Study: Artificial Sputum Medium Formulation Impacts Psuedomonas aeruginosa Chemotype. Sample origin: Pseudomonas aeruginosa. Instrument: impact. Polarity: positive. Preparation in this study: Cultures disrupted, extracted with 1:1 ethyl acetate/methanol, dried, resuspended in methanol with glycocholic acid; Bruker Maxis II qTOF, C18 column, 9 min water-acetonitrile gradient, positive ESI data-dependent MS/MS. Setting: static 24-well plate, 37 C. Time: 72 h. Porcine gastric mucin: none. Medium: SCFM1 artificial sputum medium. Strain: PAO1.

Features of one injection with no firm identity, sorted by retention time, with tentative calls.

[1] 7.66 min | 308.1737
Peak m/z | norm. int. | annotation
145.0705 | 25 | 
146.0569 | 34 | 
147.1148 | 24 | 
151.0712 | 25 | 
159.0673 | 1000 | C10H9NO+•
160.0743 | 101 | C10H10NO+
161.0827 | 55 | 
163.0985 | 151 | C10H13NO+•
164.1058 | 25 | 
166.0767 | 26 | 
172.0756 | 76 | C11H10NO+
173.0829 | 490 | C11H11NO+•
179.0811 | 68 | 
183.0633 | 24 | 
185.0805 | 60 | 
186.0872 | 43 | 
188.1059 | 103 | C12H14NO+
189.1137 | 219 | C12H15NO+•
190.1191 | 42 | 
197.0819 | 25 | 
198.0919 | 35 | 
202.1242 | 32 | 
210.0889 | 25 | 
216.1000 | 31 | 
221.1315 | 135 | C17H17+ (C2H5N3O lost)
227.1123 | 30 | 
227.1324 | 45 | 
233.1283 | 69 | 
235.1446 | 33 | 
241.1263 | 57 | 
250.0848 | 36 | 
255.1263 | 123 | 
257.1421 | 25 | 
269.1412 | 32 | 
271.1380 | 33 | 
308.1755 | 124 | C19H22N3O+ precursor
Assignment: Best ion formula, uncertain: C19H22N3O+. This scan alone may not settle the call. Confidence 0.82.

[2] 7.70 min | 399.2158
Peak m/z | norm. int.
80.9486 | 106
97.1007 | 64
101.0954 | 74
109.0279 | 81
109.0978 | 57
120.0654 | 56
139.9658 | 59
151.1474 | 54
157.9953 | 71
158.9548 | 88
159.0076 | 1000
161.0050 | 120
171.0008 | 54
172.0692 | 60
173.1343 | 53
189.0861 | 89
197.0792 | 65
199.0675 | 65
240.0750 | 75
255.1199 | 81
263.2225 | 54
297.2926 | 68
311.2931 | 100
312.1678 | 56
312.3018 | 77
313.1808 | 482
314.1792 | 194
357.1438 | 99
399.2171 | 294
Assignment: Best ion formula, uncertain: C24H31O5+.

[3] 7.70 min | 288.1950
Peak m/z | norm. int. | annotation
93.0727 | 10 | 
111.1198 | 6 | 
120.0431 | 6 | 
146.0576 | 18 | 
147.0686 | 13 | 
148.0728 | 14 | 
158.0584 | 14 | 
159.0671 | 29 | C10H9NO+•
162.0557 | 10 | 
165.0624 | 7 | 
172.0772 | 7 | 
173.0895 | 6 | 
175.0181 | 6 | 
175.0617 | 289 | C10H9NO2+•
176.0658 | 42 | 
177.0694 | 11 | 
186.0540 | 20 | 
186.0908 | 12 | C12H12NO+
187.0583 | 29 | 
187.0845 | 6 | 
188.0705 | 53 | C11H10NO2+
189.0778 | 26 | 
200.1043 | 8 | 
201.0762 | 6 | 
202.0878 | 6 | 
210.0802 | 22 | 
214.1189 | 7 | 
215.0947 | 13 | 
217.1193 | 6 | 
222.1201 | 13 | 
226.1352 | 7 | 
230.1157 | 6 | 
260.1967 | 7 | 
286.1808 | 14 | 
286.2778 | 6 | 
288.1947 | 1000 | C18H26NO2+ precursor
Assignment: The ion is C18H26NO2+. Class: Quinolines and derivatives. This scan alone may not settle the call. Confidence 0.98.

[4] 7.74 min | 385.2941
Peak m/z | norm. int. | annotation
69.0691 | 80 | C5H9+
79.0537 | 76 | C6H7+
81.0684 | 228 | 
91.0547 | 57 | C7H7+
93.0697 | 196 | C7H9+
95.0846 | 248 | C7H11+
97.0644 | 216 | C6H9O+
97.0989 | 55 | 
105.0700 | 105 | C8H9+
107.0864 | 83 | 
109.0683 | 36 | 
109.1002 | 89 | C8H13+
111.0810 | 64 | C7H11O+
111.1153 | 83 | 
119.0850 | 151 | C9H11+
121.1017 | 52 | C9H13+
123.0802 | 98 | C8H11O+
125.1311 | 50 | C9H17+
129.0901 | 44 | C7H13O2+
133.1024 | 46 | 
135.1170 | 561 | C10H15+
136.1178 | 74 | 
137.1318 | 748 | C10H17+
139.1217 | 42 | 
141.0899 | 44 | C8H13O2+
151.1484 | 51 | C11H19+
153.1270 | 1000 | C10H17O+
154.1296 | 160 | 
155.1405 | 67 | 
161.1312 | 541 | C12H17+
162.1376 | 49 | 
171.1377 | 415 | C10H19O2+
179.1434 | 331 | C12H19O+
180.1455 | 96 | 
197.1579 | 61 | 
286.1809 | 45 | 
Assignment: Best ion formula, uncertain: C22H41O5+. Confidence 0.72.

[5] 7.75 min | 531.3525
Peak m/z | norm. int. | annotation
67.0519 | 28 | 
81.0682 | 85 | 
95.0844 | 209 | C7H11+
97.0645 | 79 | C6H9O+
98.0669 | 25 | 
109.1036 | 28 | 
111.1152 | 44 | 
115.0751 | 65 | C6H11O2+
119.0866 | 34 | 
121.1003 | 67 | C9H13+
123.0808 | 37 | 
133.1008 | 48 | C10H13+
134.1046 | 33 | 
135.1171 | 477 | C10H15+
136.1196 | 53 | 
137.1321 | 799 | C10H17+
138.1360 | 102 | 
141.0925 | 29 | 
151.1472 | 53 | C11H19+
153.1274 | 1000 | C10H17O+
154.1297 | 192 | 
155.1407 | 31 | 
156.1440 | 46 | 
161.1322 | 409 | C12H17+
162.1349 | 93 | 
171.1367 | 559 | C10H19O2+
172.0787 | 26 | 
172.1412 | 91 | 
179.1434 | 415 | C12H19O+
180.1498 | 69 | 
189.1507 | 118 | 
197.1529 | 161 | C12H21O2+
270.1871 | 44 | 
511.3153 | 35 | 
529.3449 | 46 | 
531.3500 | 38 | 
Assignment: Ion C28H51O9+, likely [M+H]+ of C28H50O9; structure open. Class: Fatty Acyls. Confidence 0.94.
Chance of each structure for C28H50O9 [M+H]+: CCCCCCC=CCC(CC(=O)OC(CCCCCCC)CC(=O)O)OC1OC(C)C(O)C(O)C1O 0.30 | CCCCCCC=CCC(CC(=O)O)OC(=O)CC(CCCCCCC)OC1OC(C)C(O)C(O)C1O (in silico) 0.05 | something else 0.65

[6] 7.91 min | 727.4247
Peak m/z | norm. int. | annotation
112.8930 | 14 | 
218.1792 | 12 | 
219.1311 | 14 | 
230.1737 | 12 | 
239.1622 | 36 | 
259.2407 | 12 | 
266.1348 | 18 | 
277.2646 | 14 | 
315.1049 | 233 | 
316.1078 | 79 | 
317.1055 | 18 | C10H21O11+
318.1241 | 13 | 
333.1153 | 50 | 
382.2394 | 13 | 
383.1880 | 13 | 
386.2232 | 13 | 
409.2256 | 15 | 
409.2893 | 13 | 
435.3074 | 360 | 
436.3127 | 99 | 
503.2463 | 13 | 
517.9341 | 11 | 
531.2798 | 140 | C26H43O11+
532.2820 | 28 | 
533.2839 | 12 | 
581.3638 | 122 | C30H54NaO9+
582.3574 | 44 | 
583.3714 | 28 | 
647.3518 | 13 | 
672.2282 | 13 | 
682.2086 | 13 | 
687.4452 | 11 | 
699.9340 | 14 | 
707.4724 | 11 | 
725.3732 | 18 | 
727.4232 | 1000 | C36H64NaO13+ precursor
Assignment: Ion C36H64NaO13+, likely [M+Na]+ of C36H64O13; structure open. This scan alone may not settle the call. Confidence 0.80.

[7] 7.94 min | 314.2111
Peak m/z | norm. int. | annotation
76.0380 | 60 | 
81.0692 | 65 | C6H9+
130.0654 | 73 | C9H8N+
146.0596 | 160 | C9H8NO+
147.0682 | 142 | C9H9NO+•
154.0589 | 82 | 
159.0708 | 60 | 
160.0746 | 57 | C10H10NO+
161.0827 | 92 | C10H11NO+•
164.1071 | 66 | C10H14NO+
166.0692 | 57 | 
173.0844 | 59 | 
174.0545 | 82 | C10H8NO2+
174.0948 | 62 | 
175.0627 | 637 | C10H9NO2+•
176.0672 | 174 | 
187.0568 | 69 | 
189.0710 | 53 | 
195.0204 | 52 | 
195.1038 | 53 | 
200.0633 | 57 | 
202.0863 | 144 | C12H12NO2+
203.1748 | 70 | 
210.0792 | 57 | 
213.1094 | 57 | 
215.1452 | 53 | 
216.1011 | 154 | C13H14NO2+ (C7H14 lost)
229.1236 | 65 | 
255.1275 | 68 | 
255.2497 | 108 | 
258.1464 | 61 | C16H20NO2+ (C4H8 lost)
268.0997 | 122 | 
269.1765 | 62 | 
271.1846 | 55 | 
292.1520 | 66 | 
314.2117 | 1000 | C20H28NO2+ precursor
Assignment: Ion C20H28NO2+, likely [M+H]+ of C20H27NO2; structure open. Confidence 0.78.
Chance of each structure for C20H27NO2 [M+H]+: 1-hydroxy-2-[(Z)-undec-4-enyl]quinolin-4-one, CCCCCCC=CCCCc1cc(=O)c2ccccc2n1O 0.32 | 2-((Z)-undec-4'-enyl)-4-hydroxyquinoline N-oxide, CCCCCCC=CCCCc1cc(O)c2ccccc2[n+]1[O-] 0.05 | something else 0.63

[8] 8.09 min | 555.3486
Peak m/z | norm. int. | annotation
159.0663 | 15 | 
169.0457 | 33 | C6H10NaO4+
170.0477 | 6 | 
172.0755 | 11 | 
173.0786 | 6 | 
187.0576 | 46 | C6H12NaO5+
211.1296 | 203 | C10H20NaO3+
212.1323 | 34 | 
230.1180 | 5 | 
239.1614 | 64 | C12H24NaO3+
240.1684 | 7 | 
242.1532 | 6 | 
244.1294 | 6 | 
260.1631 | 15 | 
268.1700 | 13 | 
270.1845 | 17 | 
286.1790 | 8 | 
288.1964 | 14 | 
301.0955 | 6 | 
327.1128 | 6 | 
357.1878 | 149 | 
358.1924 | 27 | 
363.1699 | 7 | 
385.2180 | 71 | C18H34NaO7+
386.2218 | 13 | 
409.2906 | 248 | C22H42NaO5+
410.2951 | 53 | 
411.2061 | 40 | 
411.2995 | 9 | 
412.2051 | 18 | 
413.2193 | 11 | 
414.2309 | 7 | 
537.3510 | 12 | 
538.3467 | 6 | 
539.3591 | 8 | 
555.3480 | 1000 | C28H52NaO9+ precursor
Assignment: [M+Na]+ of C28H52O9; a weak lead is CCCCCCCCCC(CC(=O)O)OC(=O)CC(CCCCCCC)OC1OC(C)C(O)C(O)C1O or something close to it. Class: Fatty Acyls. Confidence 0.52.
Chance of each structure for C28H52O9 [M+Na]+: CCCCCCCCCC(CC(=O)O)OC(=O)CC(CCCCCCC)OC1OC(C)C(O)C(O)C1O 0.40 | CCCCCCCCCC(CC(=O)OC(CCCCCCC)CC(=O)O)OC1OC(C)C(O)C(O)C1O 0.15 | something else 0.45

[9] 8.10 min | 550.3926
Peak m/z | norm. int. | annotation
85.0296 | 158 | 
95.0830 | 63 | 
97.0619 | 62 | 
99.0719 | 45 | 
107.0840 | 76 | 
109.1011 | 103 | C8H13+
111.0445 | 98 | C6H7O2+
111.0803 | 50 | C7H11O+
111.1164 | 96 | C8H15+
129.0553 | 178 | 
129.0879 | 69 | 
135.1157 | 168 | C10H15+
139.1165 | 77 | 
143.1031 | 91 | 
147.0632 | 98 | 
153.1269 | 827 | C10H17O+
154.1351 | 60 | 
157.1241 | 56 | 
163.1475 | 433 | C12H19+
165.1573 | 66 | 
171.1371 | 732 | C10H19O2+
181.1586 | 1000 | C12H21O+
189.1476 | 167 | C10H21O3+
199.1679 | 666 | C12H23O2+
200.1730 | 122 | 
217.1756 | 56 | 
284.2064 | 55 | 
286.1769 | 44 | 
287.1976 | 57 | 
288.1975 | 66 | 
357.1839 | 80 | 
363.1692 | 52 | 
369.2953 | 57 | 
387.3063 | 53 | 
409.2930 | 65 | 
535.3448 | 51 | 
Assignment: Ion C28H56NO9+, likely [M+NH4]+ of C28H52O9; structure open. Class: Fatty Acyls. Confidence 0.95.
Chance of each structure for C28H52O9 [M+NH4]+: CCCCCCCCCC(CC(=O)OC(CCCCCCC)CC(=O)O)OC1OC(C)C(O)C(O)C1O 0.26 | CCCCCCCCCC(CC(=O)O)OC(=O)CC(CCCCCCC)OC1OC(C)C(O)C(O)C1O 0.25 | something else 0.49

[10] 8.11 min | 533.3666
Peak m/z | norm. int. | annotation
81.0702 | 46 | C6H9+
83.0836 | 54 | 
84.0875 | 36 | 
93.0697 | 32 | 
95.0838 | 60 | 
97.0624 | 63 | 
97.0998 | 76 | 
107.0848 | 62 | C8H11+
109.1015 | 70 | C8H13+
111.0805 | 119 | C7H11O+
111.1140 | 45 | 
121.1008 | 76 | C9H13+
125.0956 | 71 | C8H13O+
125.1324 | 48 | C9H17+
129.0889 | 29 | 
135.1161 | 527 | C10H15+
136.1204 | 116 | 
143.1069 | 43 | C8H15O2+
153.1277 | 1000 | C10H17O+
154.1326 | 159 | 
155.1290 | 30 | 
157.1228 | 27 | 
163.1469 | 585 | C12H19+
164.1513 | 106 | 
165.1543 | 31 | 
171.1372 | 629 | C10H19O2+
172.1404 | 99 | 
177.1623 | 30 | 
181.1577 | 820 | C12H21O+
182.1607 | 109 | 
189.1497 | 75 | 
199.1686 | 690 | C12H23O2+
200.1711 | 72 | 
217.1779 | 65 | C12H25O3+
307.1117 | 33 | 
387.3065 | 39 | 
Assignment: [M+H]+ of C28H52O9; a weak lead is CCCCCCCCCC(CC(=O)OC(CCCCCCC)CC(=O)O)OC1OC(C)C(O)C(O)C1O or something close to it. Class: Fatty Acyls. Confidence 0.52.
Chance of each structure for C28H52O9 [M+H]+: CCCCCCCCCC(CC(=O)OC(CCCCCCC)CC(=O)O)OC1OC(C)C(O)C(O)C1O 0.26 | CCCCCCCCCC(CC(=O)O)OC(=O)CC(CCCCCCC)OC1OC(C)C(O)C(O)C1O 0.18 | something else 0.56

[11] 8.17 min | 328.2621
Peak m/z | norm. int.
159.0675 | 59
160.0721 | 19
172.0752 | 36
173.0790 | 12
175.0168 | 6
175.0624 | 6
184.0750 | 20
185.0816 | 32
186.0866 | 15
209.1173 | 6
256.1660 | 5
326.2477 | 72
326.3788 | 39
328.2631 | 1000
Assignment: Best ion formula, uncertain: C22H34NO+. This scan alone may not settle the call.

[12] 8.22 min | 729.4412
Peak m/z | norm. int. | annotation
137.1355 | 7 | 
159.1129 | 7 | 
169.0517 | 16 | 
171.0698 | 7 | 
211.0784 | 12 | 
239.1629 | 40 | C14H23O3+
240.1643 | 15 | 
282.0572 | 7 | 
286.1809 | 9 | 
287.0181 | 8 | 
297.1695 | 6 | 
315.1066 | 227 | C14H19O8+
316.1097 | 11 | 
331.9926 | 8 | 
333.1132 | 28 | C12H22NaO9+
334.1210 | 9 | 
385.1222 | 9 | 
385.2277 | 34 | 
391.1913 | 8 | 
437.3255 | 231 | C26H45O5+
438.3335 | 41 | C26H46O5+•
439.3298 | 28 | 
490.0842 | 7 | 
503.2569 | 14 | 
531.2783 | 63 | 
532.2826 | 27 | 
533.2830 | 16 | 
559.3014 | 10 | 
568.5374 | 7 | 
583.3822 | 94 | 
584.3853 | 60 | 
669.4216 | 7 | 
701.3116 | 8 | 
722.0929 | 9 | 
727.7090 | 8 | 
729.4411 | 1000 | C36H66NaO13+ precursor
Assignment: Ion C36H66NaO13+, likely [M+Na]+ of C36H66O13; structure open. Class: Fatty Acyls. Confidence 0.85.
Chance of each structure for C36H66O13 [M+Na]+: CCCCCCCCCC(CC(=O)O)OC(=O)CC(CCCCCCCCC)OC1OC(C)C(O)C(O)C1OC1OC(C)C(O)C(O)C1O 0.48 | something else 0.52

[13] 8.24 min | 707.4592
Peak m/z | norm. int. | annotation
85.0270 | 115 | 
111.0441 | 45 | C6H7O2+
113.0588 | 42 | C6H9O2+
127.0382 | 80 | C6H7O3+
129.0544 | 214 | C6H9O3+
147.0655 | 358 | C6H11O4+
148.0707 | 64 | 
153.0546 | 163 | C8H9O3+
153.1293 | 103 | 
159.0704 | 47 | 
163.1491 | 186 | 
164.1538 | 67 | 
171.0653 | 175 | C8H11O4+
171.1422 | 41 | 
181.1596 | 397 | 
184.0730 | 59 | 
189.1494 | 47 | 
191.1763 | 61 | 
195.0646 | 72 | C10H11O4+
199.1691 | 832 | C12H23O2+
200.1736 | 52 | 
201.0753 | 112 | C9H13O5+
209.1886 | 47 | C14H25O+
211.0928 | 39 | 
213.0760 | 103 | C10H13O5+
217.1795 | 120 | C12H25O3+
227.1992 | 125 | C14H27O2+
231.0859 | 43 | C10H15O6+
239.0911 | 493 | C12H15O5+
257.1025 | 298 | C12H17O6+
275.1140 | 207 | 
293.1230 | 1000 | C12H21O8+
294.1295 | 106 | 
308.1565 | 40 | 
397.3325 | 45 | 
415.3412 | 81 | C24H47O5+
Assignment: [M+H]+ of C36H66O13; a weak lead is CCCCCCCCCC(CC(=O)O)OC(=O)CC(CCCCCCCCC)OC1OC(C)C(O)C(O)C1OC1OC(C)C(O)C(O)C1O or something close to it. Confidence 0.51.
Chance of each structure for C36H66O13 [M+H]+: CCCCCCCCCC(CC(=O)O)OC(=O)CC(CCCCCCCCC)OC1OC(C)C(O)C(O)C1OC1OC(C)C(O)C(O)C1O 0.14 | something else 0.86

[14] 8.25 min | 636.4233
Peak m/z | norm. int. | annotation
67.0538 | 76 | C5H7+
83.0859 | 31 | 
87.0806 | 37 | 
93.0715 | 30 | 
95.0849 | 114 | C7H11+
109.1006 | 47 | C8H13+
111.1184 | 30 | 
121.0995 | 27 | 
123.1177 | 27 | 
125.0993 | 38 | 
127.0760 | 27 | 
147.1160 | 106 | C11H15+
159.1144 | 24 | 
162.0692 | 27 | 
165.1348 | 54 | 
183.1377 | 82 | C11H19O2+
199.1477 | 27 | 
235.1733 | 25 | 
239.2363 | 133 | C16H31O+
250.1935 | 25 | 
260.1634 | 40 | 
261.1684 | 32 | 
275.9950 | 33 | 
306.1489 | 40 | C20H20NO2+
314.2161 | 28 | 
325.3217 | 28 | 
337.1449 | 40 | 
369.2142 | 41 | 
380.1845 | 47 | 
391.1881 | 50 | C18H32O7P+
495.4046 | 1000 | C30H55O5+
496.4088 | 453 | 
497.4134 | 64 | 
618.4100 | 83 | C32H61NO8P+ (H2O lost)
620.4239 | 41 | 
634.4503 | 47 | 
Assignment: Tentatively the lipid PE 27:1;O (C32H62NO9P, [M+H]+). Confidence 0.70.

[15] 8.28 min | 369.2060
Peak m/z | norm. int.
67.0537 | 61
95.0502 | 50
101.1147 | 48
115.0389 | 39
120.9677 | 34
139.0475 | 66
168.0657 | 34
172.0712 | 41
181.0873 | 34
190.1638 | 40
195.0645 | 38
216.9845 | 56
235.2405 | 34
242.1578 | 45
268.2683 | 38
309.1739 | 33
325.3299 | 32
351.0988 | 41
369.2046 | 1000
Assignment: Best ion formula, uncertain: C18H34NaO4S+. Another ion of the same compound would help confirm this.

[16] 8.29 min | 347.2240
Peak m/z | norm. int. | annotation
55.0183 | 21 | 
60.9729 | 17 | 
70.9944 | 19 | 
71.0859 | 21 | 
71.9967 | 26 | 
73.0283 | 148 | C3H5O2+
81.0692 | 21 | 
83.0084 | 26 | 
85.0998 | 67 | 
86.1036 | 18 | 
89.0047 | 1000 | C3H5OS+
90.0068 | 45 | 
91.0012 | 57 | 
97.1027 | 15 | 
105.0001 | 226 | C3H5O2S+
106.0021 | 20 | 
106.9983 | 15 | 
115.0216 | 190 | C5H7OS+
116.0258 | 16 | 
133.0307 | 561 | C5H9O2S+
134.0357 | 32 | 
135.0335 | 20 | 
142.0076 | 15 | 
143.0153 | 749 | C6H7O2S+
144.0197 | 61 | 
145.0131 | 52 | 
145.1427 | 17 | 
156.0920 | 16 | 
157.0772 | 17 | 
161.0281 | 117 | 
162.0305 | 19 | 
167.0508 | 17 | 
181.9929 | 20 | 
209.0764 | 16 | 
212.2342 | 19 | 
301.2226 | 17 | 
Assignment: [M+H]+ of C18H34O4S; a weak lead is 3-(3-dodecoxy-3-oxopropyl)sulfanylpropanoic acid, CCCCCCCCCCCCOC(=O)CCSCCC(=O)O or something close to it. Confidence 0.58.
Chance of each structure for C18H34O4S [M+H]+: 3-(3-dodecoxy-3-oxopropyl)sulfanylpropanoic acid, CCCCCCCCCCCCOC(=O)CCSCCC(=O)O 0.58 | something else 0.42
